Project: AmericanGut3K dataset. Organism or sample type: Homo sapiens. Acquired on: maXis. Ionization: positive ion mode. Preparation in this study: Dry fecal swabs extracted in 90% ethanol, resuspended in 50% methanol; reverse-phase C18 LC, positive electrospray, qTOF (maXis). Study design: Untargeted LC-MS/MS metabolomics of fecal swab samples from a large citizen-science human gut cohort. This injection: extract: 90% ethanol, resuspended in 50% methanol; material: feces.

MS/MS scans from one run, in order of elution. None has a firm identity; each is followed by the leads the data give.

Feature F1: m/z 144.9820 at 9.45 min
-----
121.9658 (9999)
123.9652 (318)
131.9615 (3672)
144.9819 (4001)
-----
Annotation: Likely inorganic or metal-containing ion.

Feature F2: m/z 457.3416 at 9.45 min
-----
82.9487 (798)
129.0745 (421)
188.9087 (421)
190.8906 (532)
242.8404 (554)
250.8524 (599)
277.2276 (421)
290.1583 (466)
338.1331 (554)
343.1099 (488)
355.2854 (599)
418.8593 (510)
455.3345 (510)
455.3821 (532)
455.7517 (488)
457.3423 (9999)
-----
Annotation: Ion formula probably C28H45N2O3+. This scan alone may not settle the call.

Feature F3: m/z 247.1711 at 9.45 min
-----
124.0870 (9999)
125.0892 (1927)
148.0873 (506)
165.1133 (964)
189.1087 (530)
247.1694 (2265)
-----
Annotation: Ion formula probably C16H23O2+.

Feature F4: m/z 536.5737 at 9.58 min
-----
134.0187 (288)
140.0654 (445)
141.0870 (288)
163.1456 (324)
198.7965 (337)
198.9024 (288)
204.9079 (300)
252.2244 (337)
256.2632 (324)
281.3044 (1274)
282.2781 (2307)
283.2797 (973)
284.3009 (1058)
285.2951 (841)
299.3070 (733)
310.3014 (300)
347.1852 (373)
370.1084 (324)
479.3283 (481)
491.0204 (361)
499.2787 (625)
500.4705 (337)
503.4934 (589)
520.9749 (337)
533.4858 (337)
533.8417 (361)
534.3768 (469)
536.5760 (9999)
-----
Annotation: Ion formula probably C36H74NO+. This scan alone may not settle the call.

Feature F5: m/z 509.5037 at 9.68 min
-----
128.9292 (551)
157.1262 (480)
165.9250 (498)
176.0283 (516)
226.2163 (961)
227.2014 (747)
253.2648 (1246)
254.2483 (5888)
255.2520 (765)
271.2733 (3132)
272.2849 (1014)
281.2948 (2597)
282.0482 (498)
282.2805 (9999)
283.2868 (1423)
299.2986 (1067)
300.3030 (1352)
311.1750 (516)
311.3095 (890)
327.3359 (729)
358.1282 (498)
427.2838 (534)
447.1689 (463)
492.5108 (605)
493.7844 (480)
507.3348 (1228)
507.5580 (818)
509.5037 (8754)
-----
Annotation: Ion formula probably C32H65N2O2+. This scan alone may not settle the call.

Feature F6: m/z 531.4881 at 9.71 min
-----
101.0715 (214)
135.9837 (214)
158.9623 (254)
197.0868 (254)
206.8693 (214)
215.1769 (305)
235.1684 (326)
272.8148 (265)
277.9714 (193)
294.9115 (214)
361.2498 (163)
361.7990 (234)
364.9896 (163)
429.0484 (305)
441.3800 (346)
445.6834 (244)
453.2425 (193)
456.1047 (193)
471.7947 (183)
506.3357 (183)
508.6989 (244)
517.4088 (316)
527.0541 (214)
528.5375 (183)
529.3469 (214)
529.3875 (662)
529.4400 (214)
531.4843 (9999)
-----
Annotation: Ion formula probably C32H64N2NaO2+. This ion alone may not settle the call.

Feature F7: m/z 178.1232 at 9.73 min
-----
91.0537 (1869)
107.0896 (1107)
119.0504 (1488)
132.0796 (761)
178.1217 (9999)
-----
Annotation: Ion formula C11H16NO+; adduct and structure open. This scan alone may not settle the call.
Assigned peaks: m/z 178.1217 C11H16NO+ (precursor) | m/z 132.0796 C9H10N+ (C2H6O lost) | m/z 91.0537 C7H7+ (C4H9NO lost)

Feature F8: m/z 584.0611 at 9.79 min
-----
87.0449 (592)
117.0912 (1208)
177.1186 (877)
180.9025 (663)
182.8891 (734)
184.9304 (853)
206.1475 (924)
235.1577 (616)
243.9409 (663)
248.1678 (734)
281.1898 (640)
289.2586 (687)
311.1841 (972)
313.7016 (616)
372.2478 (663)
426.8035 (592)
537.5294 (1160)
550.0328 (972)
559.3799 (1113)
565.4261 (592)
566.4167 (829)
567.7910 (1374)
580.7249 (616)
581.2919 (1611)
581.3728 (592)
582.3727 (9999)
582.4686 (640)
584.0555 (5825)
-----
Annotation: Low-mass fragments fit 117.0912 C6H13O2+, 87.0449 C4H7O2+.

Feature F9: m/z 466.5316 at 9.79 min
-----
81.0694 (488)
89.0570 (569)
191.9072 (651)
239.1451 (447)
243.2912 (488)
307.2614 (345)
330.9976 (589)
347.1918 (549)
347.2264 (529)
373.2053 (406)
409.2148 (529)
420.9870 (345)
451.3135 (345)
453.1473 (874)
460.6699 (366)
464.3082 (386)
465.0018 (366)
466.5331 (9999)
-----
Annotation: Ion formula probably C32H68N+. This scan alone may not settle the call.

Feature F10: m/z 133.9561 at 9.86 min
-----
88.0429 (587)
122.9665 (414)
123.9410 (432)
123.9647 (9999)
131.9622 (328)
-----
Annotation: Likely inorganic or metal-containing ion. This scan alone may not settle the call.

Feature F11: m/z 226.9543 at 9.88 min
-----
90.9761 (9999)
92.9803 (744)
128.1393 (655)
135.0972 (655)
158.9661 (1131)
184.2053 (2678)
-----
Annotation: Likely salt cluster ion: C3H3O6Na4+.

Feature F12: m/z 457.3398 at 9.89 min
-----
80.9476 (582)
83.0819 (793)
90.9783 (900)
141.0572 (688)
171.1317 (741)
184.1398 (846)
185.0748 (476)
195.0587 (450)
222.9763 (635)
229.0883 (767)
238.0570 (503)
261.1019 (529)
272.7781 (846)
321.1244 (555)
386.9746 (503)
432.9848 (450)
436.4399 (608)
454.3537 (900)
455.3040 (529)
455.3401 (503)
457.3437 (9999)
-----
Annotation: Ion formula probably C28H45N2O3+. This scan alone may not settle the call.

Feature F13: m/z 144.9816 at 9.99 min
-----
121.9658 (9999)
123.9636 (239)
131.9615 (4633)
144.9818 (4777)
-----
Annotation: Likely inorganic or metal-containing ion.

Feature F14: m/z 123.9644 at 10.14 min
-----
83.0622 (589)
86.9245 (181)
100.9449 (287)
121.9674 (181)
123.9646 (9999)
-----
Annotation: Likely inorganic or metal-containing ion. This scan alone may not settle the call.

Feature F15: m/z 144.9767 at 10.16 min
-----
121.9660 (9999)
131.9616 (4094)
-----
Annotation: Likely inorganic or metal-containing ion.

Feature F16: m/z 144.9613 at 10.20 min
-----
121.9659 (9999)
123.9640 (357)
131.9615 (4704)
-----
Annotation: Likely inorganic or metal-containing ion.

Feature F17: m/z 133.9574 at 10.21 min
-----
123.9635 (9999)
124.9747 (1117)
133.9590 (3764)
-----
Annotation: Likely inorganic or metal-containing ion. This scan alone may not settle the call.

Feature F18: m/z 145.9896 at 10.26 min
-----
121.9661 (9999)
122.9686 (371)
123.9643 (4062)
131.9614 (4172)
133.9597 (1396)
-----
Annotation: Likely inorganic or metal-containing ion.

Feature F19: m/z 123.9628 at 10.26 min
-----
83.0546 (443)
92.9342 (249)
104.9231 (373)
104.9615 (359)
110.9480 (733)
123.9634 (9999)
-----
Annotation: Likely inorganic or metal-containing ion. This scan alone may not settle the call.
